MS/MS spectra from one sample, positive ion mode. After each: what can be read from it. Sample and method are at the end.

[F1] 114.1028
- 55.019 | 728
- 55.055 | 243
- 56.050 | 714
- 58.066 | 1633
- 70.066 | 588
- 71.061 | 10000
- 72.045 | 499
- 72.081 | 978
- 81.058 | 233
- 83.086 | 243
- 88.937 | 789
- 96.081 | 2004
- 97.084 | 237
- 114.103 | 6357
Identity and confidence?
Likely formula C5H11N3 ([M+H]+, ion C5H12N3+). Confidence 0.73. Retention 554 s.
Peaks:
  56.050 = C3H6N+ (loss of C2H6N2)
  58.066 = C3H8N+ (loss of C2H4N2)
  70.066 = C4H8N+ (loss of CH4N2)
  71.061 = C3H7N2+ (loss of C2H5N)
  72.081 = C4H10N+ (loss of CH2N2)
  114.103 = C5H12N3+ (precursor)

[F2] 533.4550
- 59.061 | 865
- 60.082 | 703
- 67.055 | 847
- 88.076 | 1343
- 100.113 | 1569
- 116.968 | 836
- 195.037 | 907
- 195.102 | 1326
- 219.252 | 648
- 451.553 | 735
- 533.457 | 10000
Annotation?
Composition C32H62NaO4+; not identified further. Another ion of the same compound would help confirm this. Retention 562 s.

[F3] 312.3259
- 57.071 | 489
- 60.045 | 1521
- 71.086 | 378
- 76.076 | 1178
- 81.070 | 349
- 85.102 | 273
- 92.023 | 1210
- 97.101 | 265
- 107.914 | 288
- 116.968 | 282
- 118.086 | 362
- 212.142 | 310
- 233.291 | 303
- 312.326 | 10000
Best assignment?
Likely formula C20H41NO ([M+H]+, ion C20H42NO+). Confidence 0.81. Retention 553 s.
Peaks:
  57.071 = C4H9+
  60.045 = C2H6NO+
  71.086 = C5H11+
  76.076 = C3H10NO+
  81.070 = C6H9+
  85.102 = C6H13+
  97.101 = C7H13+
  312.326 = C20H42NO+ (precursor)
Possible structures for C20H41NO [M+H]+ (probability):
  N-octadecylacetamide, CCCCCCCCCCCCCCCCCCNC(C)=O (0.27)
  none of these (0.73)

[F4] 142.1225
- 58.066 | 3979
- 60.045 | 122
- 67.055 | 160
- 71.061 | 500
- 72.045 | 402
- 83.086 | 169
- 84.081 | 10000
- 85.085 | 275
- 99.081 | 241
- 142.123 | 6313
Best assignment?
Likely formula C8H15NO ([M+H]+, ion C8H16NO+). Confidence 0.72. Retention 560 s.
Peaks:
  58.066 = C3H8N+ (loss of C5H8O)
  72.045 = C3H6NO+ (loss of C5H10)
  84.081 = C5H10N+ (loss of C3H6O)
  142.123 = C8H16NO+ (precursor)

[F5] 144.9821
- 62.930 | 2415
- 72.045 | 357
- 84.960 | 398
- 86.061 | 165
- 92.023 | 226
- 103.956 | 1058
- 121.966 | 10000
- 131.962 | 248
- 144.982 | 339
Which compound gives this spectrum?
Reads as inorganic or metal-containing ion. Confidence 0.80. Retention 557 s.

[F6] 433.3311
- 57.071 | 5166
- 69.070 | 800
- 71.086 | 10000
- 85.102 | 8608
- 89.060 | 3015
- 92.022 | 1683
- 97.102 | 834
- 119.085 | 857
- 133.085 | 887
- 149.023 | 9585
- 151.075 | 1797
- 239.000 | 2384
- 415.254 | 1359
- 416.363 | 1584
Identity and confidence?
Likely formula C27H44O4 ([M+H]+, ion C27H45O4+). Confidence 0.73. Retention 560 s.
Peaks:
  57.071 = C4H9+
  69.070 = C5H9+
  71.086 = C5H11+
  85.102 = C6H13+
  97.102 = C7H13+
  119.085 = C9H11+
  149.023 = C8H5O3+
  151.075 = C9H11O2+

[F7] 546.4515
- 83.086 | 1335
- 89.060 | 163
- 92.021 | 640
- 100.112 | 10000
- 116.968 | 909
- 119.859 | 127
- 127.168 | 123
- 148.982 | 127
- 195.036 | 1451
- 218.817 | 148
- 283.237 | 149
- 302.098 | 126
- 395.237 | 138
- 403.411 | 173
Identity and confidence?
Formula candidates: C34H60NO4+ (score 0.80, explains 44%). Under C34H60NO4+: fragment formulas: 100.112 C6H14N+, 83.086 C6H11+. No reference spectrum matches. Retention 563 s.

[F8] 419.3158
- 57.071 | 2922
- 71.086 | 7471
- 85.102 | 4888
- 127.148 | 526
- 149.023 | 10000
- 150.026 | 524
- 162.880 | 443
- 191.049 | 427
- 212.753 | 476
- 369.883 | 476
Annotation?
Likely formula C26H42O4 ([M+H]+, ion C26H43O4+). Likely class: Benzene and substituted derivatives. Confidence 0.98. Retention 560 s.
Peaks:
  57.071 = C4H9+
  71.086 = C5H11+
  85.102 = C6H13+
  127.148 = C9H19+
  149.023 = C8H5O3+
Possible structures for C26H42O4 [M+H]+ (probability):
  Diisononyl phthalate, CC(C)CCCCCCOC(=O)c1ccccc1C(=O)OCCCCCCC(C)C (0.30)
  Bis(3,5,5-trimethylhexyl) phthalate, CC(CCOC(=O)c1ccccc1C(=O)OCCC(C)CC(C)(C)C)CC(C)(C)C (0.05)
  bis(2,4-dimethylheptyl) benzene-1,2-dicarboxylate, CCCC(C)CC(C)COC(=O)c1ccccc1C(=O)OCC(C)CC(C)CCC (0.03)
  none of these (0.62)

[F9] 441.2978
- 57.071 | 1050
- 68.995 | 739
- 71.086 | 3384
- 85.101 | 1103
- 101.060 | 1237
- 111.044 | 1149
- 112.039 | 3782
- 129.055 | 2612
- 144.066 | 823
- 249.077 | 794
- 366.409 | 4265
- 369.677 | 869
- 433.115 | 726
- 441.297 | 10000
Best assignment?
Composition C26H42NaO4+; not identified further. Another ion of the same compound would help confirm this. Retention 554 s.

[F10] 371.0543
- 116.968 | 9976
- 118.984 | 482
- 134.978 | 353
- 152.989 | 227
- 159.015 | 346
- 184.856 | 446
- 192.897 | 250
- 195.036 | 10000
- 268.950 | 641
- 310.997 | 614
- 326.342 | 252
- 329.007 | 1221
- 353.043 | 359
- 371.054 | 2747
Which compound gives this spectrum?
Reads as metal adduct ion. Confidence 0.78. Retention 561 s.

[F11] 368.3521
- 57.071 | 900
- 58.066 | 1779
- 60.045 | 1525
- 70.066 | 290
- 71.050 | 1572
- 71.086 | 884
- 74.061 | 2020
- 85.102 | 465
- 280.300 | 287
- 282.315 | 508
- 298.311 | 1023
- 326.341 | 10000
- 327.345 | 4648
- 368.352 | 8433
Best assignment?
Composition C23H46NO2+; not identified further. Retention 563 s.

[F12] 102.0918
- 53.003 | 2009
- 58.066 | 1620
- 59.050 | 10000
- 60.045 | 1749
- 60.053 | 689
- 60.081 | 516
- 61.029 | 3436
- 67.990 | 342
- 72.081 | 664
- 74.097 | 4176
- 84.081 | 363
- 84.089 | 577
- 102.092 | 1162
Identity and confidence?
Tentative composition C5H12NO+. Confidence 0.90. Retention 554 s.
Peaks:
  58.066 = C3H8N+ (loss of C2H4O)
  59.050 = C3H7O+ (loss of C2H5N)
  60.045 = C2H6NO+ (loss of C3H6)
  60.081 = C3H10N+ (loss of C2H2O)
  72.081 = C4H10N+ (loss of CH2O)
  74.097 = C4H12N+ (loss of CO)
  102.092 = C5H12NO+ (precursor)

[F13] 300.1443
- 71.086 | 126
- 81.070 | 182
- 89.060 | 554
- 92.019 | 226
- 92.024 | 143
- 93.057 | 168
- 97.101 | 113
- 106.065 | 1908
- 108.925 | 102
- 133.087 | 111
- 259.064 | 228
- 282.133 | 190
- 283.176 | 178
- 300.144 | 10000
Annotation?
Tentative composition C14H22NO6+. This scan alone may not settle the call. Confidence 0.79. Retention 556 s.
Peaks:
  71.086 = C5H11+
  81.070 = C6H9+
  89.060 = C4H9O2+
  97.101 = C7H13+
  106.065 = C7H8N+
  133.087 = C6H13O3+
  300.144 = C14H22NO6+ (precursor)

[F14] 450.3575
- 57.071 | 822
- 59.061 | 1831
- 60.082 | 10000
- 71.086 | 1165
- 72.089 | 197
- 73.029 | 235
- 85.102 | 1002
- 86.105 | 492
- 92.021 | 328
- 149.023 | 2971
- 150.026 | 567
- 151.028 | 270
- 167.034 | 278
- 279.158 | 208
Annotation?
Tentative composition C27H48NO4+. Another ion of the same compound would help confirm this. Confidence 0.87. Retention 554 s.
Peaks:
  57.071 = C4H9+
  71.086 = C5H11+
  85.102 = C6H13+
  149.023 = C8H5O3+

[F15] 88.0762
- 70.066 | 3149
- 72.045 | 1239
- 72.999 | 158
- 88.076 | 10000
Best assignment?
Likely formula C4H9NO ([M+H]+, ion C4H10NO+). Confidence 0.83. Retention 564 s.
Peaks:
  70.066 = C4H8N+ (loss of H2O)
  72.045 = C3H6NO+ (loss of CH4)
  88.076 = C4H10NO+ (precursor)

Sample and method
Sample origin: Homo sapiens
Acquired on: Q-Exactive MS
Study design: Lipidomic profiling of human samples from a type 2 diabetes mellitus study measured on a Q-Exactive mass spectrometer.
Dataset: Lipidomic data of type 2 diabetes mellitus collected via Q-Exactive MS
Tags: metabolomics
